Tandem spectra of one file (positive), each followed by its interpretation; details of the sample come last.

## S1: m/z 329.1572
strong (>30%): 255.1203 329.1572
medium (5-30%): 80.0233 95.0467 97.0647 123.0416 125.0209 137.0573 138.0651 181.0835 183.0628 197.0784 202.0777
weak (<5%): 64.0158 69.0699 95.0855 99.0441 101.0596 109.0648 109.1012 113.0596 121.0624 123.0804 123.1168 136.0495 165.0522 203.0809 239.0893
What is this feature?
C14H26NaO7+; most likely C14H26O7 as [M+Na]+. No structure assigned. (p = 0.80). Observed at 12.3 min.
Annotated peaks: 69.0699: C5H9+; 95.0467: C4H8NaO+; 95.0855: C7H11+; 97.0647: C6H9O+; 99.0441: C5H7O2+; 101.0596: C5H9O2+; 109.0648: C7H9O+; 109.1012: C8H13+; 113.0596: C6H9O2+; 121.0624: C6H10NaO+; 123.0416: C5H8NaO2+; 123.1168: C9H15+; 125.0209: C4H6NaO3+; 137.0573: C6H10NaO2+; 165.0522: C7H10NaO3+; 181.0835: C8H14NaO3+; 183.0628: C7H12NaO4+; 197.0784: C8H14NaO4+; 239.0893: C10H16NaO5+ loss of C4H10O2; 255.1203: C11H20NaO5+ loss of C3H6O2; 329.1572: C14H26NaO7+ (precursor)

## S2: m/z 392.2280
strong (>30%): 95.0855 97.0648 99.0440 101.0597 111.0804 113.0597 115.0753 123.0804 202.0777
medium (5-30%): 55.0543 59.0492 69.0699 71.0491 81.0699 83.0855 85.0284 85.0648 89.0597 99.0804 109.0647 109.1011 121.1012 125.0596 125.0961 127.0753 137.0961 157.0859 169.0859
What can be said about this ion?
C18H34NO8+; most likely C18H30O8 as [M+NH4]+. No structure assigned. (p = 0.82). Observed at 12.3 min.
Annotated peaks: 55.0543: C4H7+; 59.0492: C3H7O+; 69.0699: C5H9+; 71.0491: C4H7O+; 81.0699: C6H9+; 83.0855: C6H11+; 85.0284: C4H5O2+; 85.0648: C5H9O+; 89.0597: C4H9O2+; 95.0855: C7H11+; 97.0648: C6H9O+; 99.0440: C5H7O2+; 99.0804: C6H11O+; 101.0597: C5H9O2+; 109.0647: C7H9O+; 109.1011: C8H13+; 111.0804: C7H11O+; 113.0597: C6H9O2+; 115.0753: C6H11O2+; 125.0596: C7H9O2+; 125.0961: C8H13O+; 127.0753: C7H11O2+; 137.0961: C9H13O+; 157.0859: C8H13O3+; 169.0859: C9H13O3+

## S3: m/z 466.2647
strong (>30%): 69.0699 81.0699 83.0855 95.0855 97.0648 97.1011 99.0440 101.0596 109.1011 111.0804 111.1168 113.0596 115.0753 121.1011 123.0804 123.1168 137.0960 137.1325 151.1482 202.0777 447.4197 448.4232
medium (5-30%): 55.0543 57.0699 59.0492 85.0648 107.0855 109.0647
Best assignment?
C21H40NO10+; most likely C21H36O10 as [M+NH4]+. No structure assigned. This scan alone may not settle the call. (p = 0.84). Observed at 12.3 min.
Annotated peaks: 55.0543: C4H7+; 57.0699: C4H9+; 59.0492: C3H7O+; 69.0699: C5H9+; 81.0699: C6H9+; 83.0855: C6H11+; 85.0648: C5H9O+; 95.0855: C7H11+; 97.0648: C6H9O+; 97.1011: C7H13+; 99.0440: C5H7O2+; 101.0596: C5H9O2+; 107.0855: C8H11+; 109.0647: C7H9O+; 109.1011: C8H13+; 111.0804: C7H11O+; 111.1168: C8H15+; 113.0596: C6H9O2+; 115.0753: C6H11O2+; 123.1168: C9H15+; 137.0960: C9H13O+; 137.1325: C10H17+; 151.1482: C11H19+

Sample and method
Source given for the study: environmental samples
Material: algae extract 5% in marine DOM
Extract: PPL solid-phase extraction
Method: laboratory 19
Data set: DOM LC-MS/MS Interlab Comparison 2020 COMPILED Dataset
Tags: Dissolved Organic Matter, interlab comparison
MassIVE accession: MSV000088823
